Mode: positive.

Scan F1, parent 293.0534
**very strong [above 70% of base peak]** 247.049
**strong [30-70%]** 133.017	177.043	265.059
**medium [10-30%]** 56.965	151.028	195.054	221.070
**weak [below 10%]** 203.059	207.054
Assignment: Likely calcium adduct ion: CaC9H17O8+. Retention 31 s.

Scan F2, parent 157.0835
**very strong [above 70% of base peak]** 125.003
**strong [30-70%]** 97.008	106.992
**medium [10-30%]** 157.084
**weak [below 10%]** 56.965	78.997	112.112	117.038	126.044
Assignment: Best ion formula, uncertain: C6H14NaO3+. This scan alone may not settle the call. Some main peaks are unassigned, so the spectrum may be mixed. Retention 33 s.

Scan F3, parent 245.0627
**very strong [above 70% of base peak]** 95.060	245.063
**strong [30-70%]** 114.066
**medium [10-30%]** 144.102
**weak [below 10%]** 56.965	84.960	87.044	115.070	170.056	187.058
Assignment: Best ion formula, uncertain: C5H13N2O9+. Possibly formed in the source. Retention 33 s.

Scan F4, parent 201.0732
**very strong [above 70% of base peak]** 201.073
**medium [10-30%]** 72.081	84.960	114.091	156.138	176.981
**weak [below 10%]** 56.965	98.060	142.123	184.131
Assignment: Small ions: 98.060 C5H8NO+. Retention 34 s.

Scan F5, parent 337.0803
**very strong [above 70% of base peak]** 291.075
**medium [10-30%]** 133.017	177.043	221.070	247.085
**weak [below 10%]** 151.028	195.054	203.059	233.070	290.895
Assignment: Likely metal adduct ion. Retention 35 s.

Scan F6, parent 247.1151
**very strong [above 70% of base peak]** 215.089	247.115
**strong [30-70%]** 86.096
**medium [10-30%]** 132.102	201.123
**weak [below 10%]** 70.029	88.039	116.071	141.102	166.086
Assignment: Mass differences fit CH4O to 215.089. Small ions: 116.071 C5H10NO2+, 88.039 C3H6NO2+, 86.096 C5H12N+, 70.029 C3H4NO+. Commonly read as 86.096 (leucine or isoleucine immonium), though other structures fit. Retention 35 s.

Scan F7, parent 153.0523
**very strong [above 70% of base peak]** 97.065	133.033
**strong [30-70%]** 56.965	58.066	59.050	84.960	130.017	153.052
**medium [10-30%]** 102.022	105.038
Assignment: Small ions: 97.065 C6H9O+, 59.050 C3H7O+. Retention 36 s.

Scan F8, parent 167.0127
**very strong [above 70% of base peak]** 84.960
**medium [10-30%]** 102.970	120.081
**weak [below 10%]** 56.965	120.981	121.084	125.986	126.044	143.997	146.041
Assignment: Likely calcium adduct ion: CaC5H7N2O2+. Retention 36 s.

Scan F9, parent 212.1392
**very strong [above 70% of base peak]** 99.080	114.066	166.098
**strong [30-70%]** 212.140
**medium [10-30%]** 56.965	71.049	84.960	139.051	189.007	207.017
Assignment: C10H18N3O2+; most likely C10H17N3O2 as [M+H]+. No structure assigned. Retention 36 s.
Peak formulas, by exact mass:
m/z 71.049 C4H7O+
m/z 99.080 C6H11O+
m/z 114.066 C4H8N3O+
m/z 166.098 C8H12N3O+
m/z 212.140 C10H18N3O2+ (precursor)

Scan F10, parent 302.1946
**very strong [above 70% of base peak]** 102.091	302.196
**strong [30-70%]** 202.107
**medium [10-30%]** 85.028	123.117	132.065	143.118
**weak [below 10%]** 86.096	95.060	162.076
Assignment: [M+H]+ of C15H27NO5; best candidate, uncertain: CC1(C)CC(OC(=O)CCC(=O)O)CC(C)(C)N1CCO. Retention 36 s.
Candidates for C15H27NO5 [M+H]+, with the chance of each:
CC1(C)CC(OC(=O)CCC(=O)O)CC(C)(C)N1CCO (0.50)
CC1(C)CC(O)CC(C)(C)N1CCOC(=O)CCC(=O)O (0.07)
CCON1C(C)(C)CC(OC(=O)CCC(=O)O)CC1(C)C (0.03)
something else (0.40)
Peak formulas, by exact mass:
m/z 85.028 C4H5O2+
m/z 86.096 C5H12N+
m/z 102.091 C5H12NO+
m/z 123.117 C9H15+
m/z 132.065 C5H10NO3+
m/z 162.076 C6H12NO4+
m/z 202.107 C9H16NO4+
m/z 302.196 C15H28NO5+ (precursor)

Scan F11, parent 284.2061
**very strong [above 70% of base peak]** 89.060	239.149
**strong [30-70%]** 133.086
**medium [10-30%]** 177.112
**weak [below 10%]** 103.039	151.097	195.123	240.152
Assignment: [M+NH4]+ of C12H26O6; best candidate, uncertain: 3,6,9,12,15-Pentaoxaheptadecan-1-ol, CCOCCOCCOCCOCCOCCO. Retention 37 s.
Candidates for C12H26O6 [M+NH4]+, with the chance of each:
3,6,9,12,15-Pentaoxaheptadecan-1-ol, CCOCCOCCOCCOCCOCCO (0.55)
something else (0.45)
Peak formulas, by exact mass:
m/z 89.060 C4H9O2+
m/z 151.097 C6H15O4+
m/z 195.123 C8H19O5+
m/z 239.149 C10H23O6+

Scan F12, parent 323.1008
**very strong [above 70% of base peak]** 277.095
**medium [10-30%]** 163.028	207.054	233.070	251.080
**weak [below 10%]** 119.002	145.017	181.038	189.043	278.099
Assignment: Likely metal adduct ion. Retention 37 s.

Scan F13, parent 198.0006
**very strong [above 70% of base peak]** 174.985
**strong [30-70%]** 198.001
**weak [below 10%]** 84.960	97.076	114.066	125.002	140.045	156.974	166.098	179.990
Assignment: Likely inorganic or metal-containing ion. This scan alone may not settle the call. Retention 38 s.

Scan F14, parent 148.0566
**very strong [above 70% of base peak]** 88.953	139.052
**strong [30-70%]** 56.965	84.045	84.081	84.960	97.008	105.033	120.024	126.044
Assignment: Unassigned. Retention 38 s.

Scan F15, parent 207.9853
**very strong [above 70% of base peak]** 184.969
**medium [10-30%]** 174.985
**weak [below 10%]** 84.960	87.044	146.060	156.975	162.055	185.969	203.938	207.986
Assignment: Likely inorganic or metal-containing ion. Retention 38 s.

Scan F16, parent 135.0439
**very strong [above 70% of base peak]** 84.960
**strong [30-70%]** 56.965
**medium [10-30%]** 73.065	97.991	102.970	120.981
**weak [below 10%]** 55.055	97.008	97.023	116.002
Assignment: Best ion formula, uncertain: C8H7O2+. This scan alone may not settle the call. Some main peaks are unassigned, so the spectrum may be mixed. Retention 39 s.

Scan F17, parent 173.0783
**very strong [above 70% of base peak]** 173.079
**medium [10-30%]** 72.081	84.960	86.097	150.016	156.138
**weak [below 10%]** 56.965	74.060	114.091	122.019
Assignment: Not annotated. Retention 40 s.

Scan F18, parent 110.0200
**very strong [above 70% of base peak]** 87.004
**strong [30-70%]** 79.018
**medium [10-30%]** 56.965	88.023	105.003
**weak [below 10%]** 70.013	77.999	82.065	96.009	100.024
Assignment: Likely magnesium adduct ion: MgC2H4N3O+. This scan alone may not settle the call. Retention 42 s.

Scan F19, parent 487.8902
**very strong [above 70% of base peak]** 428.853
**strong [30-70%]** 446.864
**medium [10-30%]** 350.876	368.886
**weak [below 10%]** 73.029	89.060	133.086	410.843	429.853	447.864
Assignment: Likely inorganic or metal-containing ion. Retention 43 s.

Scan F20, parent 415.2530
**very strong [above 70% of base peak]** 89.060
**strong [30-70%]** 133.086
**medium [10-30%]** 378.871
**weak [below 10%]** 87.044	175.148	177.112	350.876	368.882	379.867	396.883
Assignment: Likely Nonaethylene glycol, OCCOCCOCCOCCOCCOCCOCCOCCOCCO or a close isomer (C18H38O10, [M+H]+). Retention 43 s.
Candidates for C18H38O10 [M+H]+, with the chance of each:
Nonaethylene glycol, OCCOCCOCCOCCOCCOCCOCCOCCOCCO (0.42)
something else (0.58)
Peak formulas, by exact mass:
m/z 87.044 C4H7O2+
m/z 89.060 C4H9O2+
m/z 177.112 C8H17O4+

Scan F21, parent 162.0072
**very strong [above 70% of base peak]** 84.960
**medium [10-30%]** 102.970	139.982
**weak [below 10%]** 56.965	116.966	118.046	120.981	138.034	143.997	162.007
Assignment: Likely metal adduct ion. Retention 44 s.

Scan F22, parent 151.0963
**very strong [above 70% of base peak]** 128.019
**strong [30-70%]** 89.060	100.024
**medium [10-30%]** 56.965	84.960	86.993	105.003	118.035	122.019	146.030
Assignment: Composition C6H15O4+; not identified further. This scan alone may not settle the call. Some main peaks are unassigned, so the spectrum may be mixed. Retention 44 s.

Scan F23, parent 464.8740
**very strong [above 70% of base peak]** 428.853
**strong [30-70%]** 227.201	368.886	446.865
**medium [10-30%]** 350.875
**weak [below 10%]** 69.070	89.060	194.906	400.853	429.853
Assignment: Likely inorganic or metal-containing ion. Retention 44 s.

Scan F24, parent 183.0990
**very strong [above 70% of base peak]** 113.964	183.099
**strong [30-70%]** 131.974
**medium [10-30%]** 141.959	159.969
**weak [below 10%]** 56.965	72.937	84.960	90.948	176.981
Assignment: Likely inorganic or metal-containing ion. Retention 46 s.

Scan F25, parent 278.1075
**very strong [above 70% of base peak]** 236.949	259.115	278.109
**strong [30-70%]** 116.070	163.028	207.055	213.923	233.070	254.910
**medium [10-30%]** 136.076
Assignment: Small ions: 136.076 C8H10NO+, 116.070 C5H10NO2+. Commonly read as 136.076 (tyrosine immonium), though other structures fit. Retention 47 s.

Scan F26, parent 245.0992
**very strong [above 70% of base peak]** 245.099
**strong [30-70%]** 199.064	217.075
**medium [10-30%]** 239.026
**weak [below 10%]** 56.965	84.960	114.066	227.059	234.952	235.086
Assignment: Best ion formula, uncertain: C9H18NaO6+. Another ion of the same compound would help confirm this. Retention 47 s.

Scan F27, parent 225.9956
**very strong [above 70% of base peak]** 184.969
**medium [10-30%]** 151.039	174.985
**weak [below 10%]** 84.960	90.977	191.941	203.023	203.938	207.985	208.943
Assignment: Likely inorganic or metal-containing ion. Retention 49 s.

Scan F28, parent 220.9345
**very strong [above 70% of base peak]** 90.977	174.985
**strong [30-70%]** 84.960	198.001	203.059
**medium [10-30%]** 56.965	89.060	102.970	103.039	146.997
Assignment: Likely inorganic or metal-containing ion. Retention 53 s.

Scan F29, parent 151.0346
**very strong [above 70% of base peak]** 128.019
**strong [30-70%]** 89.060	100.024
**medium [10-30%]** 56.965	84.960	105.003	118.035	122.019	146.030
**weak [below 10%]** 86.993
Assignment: Likely magnesium adduct ion: MgC5H7N2O2+. This scan alone may not settle the call. Retention 54 s.

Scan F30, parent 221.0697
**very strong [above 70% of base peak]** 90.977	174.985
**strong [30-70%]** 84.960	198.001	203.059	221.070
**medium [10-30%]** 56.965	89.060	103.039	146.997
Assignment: Likely calcium adduct ion: CaC7H17O5+. This scan alone may not settle the call. Retention 54 s.

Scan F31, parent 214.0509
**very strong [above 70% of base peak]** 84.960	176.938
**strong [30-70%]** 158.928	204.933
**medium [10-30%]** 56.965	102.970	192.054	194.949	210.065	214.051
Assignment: Composition C7H13NNaO3S+; not identified further. Another ion of the same compound would help confirm this. Some main peaks are unassigned, so the spectrum may be mixed. Retention 55 s.

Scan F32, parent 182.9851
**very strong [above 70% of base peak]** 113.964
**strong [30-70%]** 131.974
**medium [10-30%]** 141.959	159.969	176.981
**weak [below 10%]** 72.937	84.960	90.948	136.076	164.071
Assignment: Likely inorganic or metal-containing ion. Retention 56 s.

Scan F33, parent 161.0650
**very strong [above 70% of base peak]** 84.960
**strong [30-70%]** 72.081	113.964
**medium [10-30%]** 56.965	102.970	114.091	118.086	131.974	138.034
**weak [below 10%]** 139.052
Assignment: Unassigned. Retention 56 s.

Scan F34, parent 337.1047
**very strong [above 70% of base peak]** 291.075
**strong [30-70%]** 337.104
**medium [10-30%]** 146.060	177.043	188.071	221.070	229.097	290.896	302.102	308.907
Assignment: Not annotated. Retention 57 s.

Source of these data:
Sample origin: Homo sapiens
Acquired on: Q Exactive
Study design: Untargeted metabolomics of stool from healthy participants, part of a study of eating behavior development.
Extract: ethanol-water (9:1)
Method: C18 RP-UHPLC, Q Exactive, positive mode
Material: stool
Clinical group: healthy
Project: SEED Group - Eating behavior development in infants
